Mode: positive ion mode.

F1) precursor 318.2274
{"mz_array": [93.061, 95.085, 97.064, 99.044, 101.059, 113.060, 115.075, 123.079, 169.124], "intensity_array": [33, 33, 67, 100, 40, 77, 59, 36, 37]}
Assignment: Best ion formula, uncertain: C16H32NO5+. The spectrum may be mixed. It comes off at 410 s. Energy setting: 30.
Peaks:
95.085 = C7H11+
97.064 = C6H9O+
99.044 = C5H7O2+
101.059 = C5H9O2+
113.060 = C6H9O2+
115.075 = C6H11O2+
123.079 = C8H11O+

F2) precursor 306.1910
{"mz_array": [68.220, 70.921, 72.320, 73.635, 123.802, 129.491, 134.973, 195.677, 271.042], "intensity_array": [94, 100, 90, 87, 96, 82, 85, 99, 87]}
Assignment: The ion is C14H28NO6+. This scan alone may not settle the call. Much of the strong signal is not assigned to this ion. It comes off at 409 s. Energy setting: 30.

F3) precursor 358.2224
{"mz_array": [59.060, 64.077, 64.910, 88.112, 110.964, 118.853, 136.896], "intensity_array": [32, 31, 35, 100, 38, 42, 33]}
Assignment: Best ion formula, uncertain: C18H32NO6+. This scan alone may not settle the call. Much of the strong signal is not assigned to this ion. The spectrum may be mixed. It comes off at 410 s. Energy setting: 30.

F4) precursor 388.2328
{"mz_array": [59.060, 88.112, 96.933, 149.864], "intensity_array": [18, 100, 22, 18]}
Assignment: Best ion formula, uncertain: C19H34NO7+. This scan alone may not settle the call. The spectrum may be mixed. It comes off at 409 s. Energy setting: 30.
Peaks:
88.112 = C5H14N+

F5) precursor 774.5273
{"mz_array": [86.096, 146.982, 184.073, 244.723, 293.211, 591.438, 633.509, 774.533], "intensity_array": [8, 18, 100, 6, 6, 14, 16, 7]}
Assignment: Best ion formula, uncertain: C41H77NO10P+. The spectrum may be mixed. It comes off at 410 s. Energy setting: 30.
Peaks:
86.096 = C5H12N+
184.073 = C5H15NO4P+
293.211 = C18H29O3+
591.438 = C32H64O7P+
633.509 = C39H69O6+
774.533 = C41H77NO10P+ (precursor)

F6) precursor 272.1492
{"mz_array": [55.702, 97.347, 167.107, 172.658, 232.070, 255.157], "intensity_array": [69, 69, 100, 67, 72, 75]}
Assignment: Best ion formula, uncertain: C13H22NO5+. This scan alone may not settle the call. Much of the strong signal is not assigned to this ion. It comes off at 410 s. Energy setting: 30.

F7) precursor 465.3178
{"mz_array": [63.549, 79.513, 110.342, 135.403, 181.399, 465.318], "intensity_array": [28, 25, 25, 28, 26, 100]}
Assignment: The ion is C25H46NaO6+. This ion alone may not settle the call. Much of the strong signal is not assigned to this ion. It comes off at 409 s. Energy setting: 30.

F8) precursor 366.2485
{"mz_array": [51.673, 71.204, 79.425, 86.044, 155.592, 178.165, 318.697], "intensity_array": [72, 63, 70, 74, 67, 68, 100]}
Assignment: Best ion formula, uncertain: C17H36NO7+. This ion alone may not settle the call. Much of the strong signal is not assigned to this ion. It comes off at 410 s. Energy setting: 30.

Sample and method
Species: Caenorhabditis elegans
Instrument: Thermo Orbitrap ID-X Tribrid
Material: whole worms (day 1 adults)
Time: day 1 adult
Genotype: osm-8(dr170) mutant
Medium: NGM plates with OP50, 51 mM NaCl
Method: positive mode lipidomics, C18
This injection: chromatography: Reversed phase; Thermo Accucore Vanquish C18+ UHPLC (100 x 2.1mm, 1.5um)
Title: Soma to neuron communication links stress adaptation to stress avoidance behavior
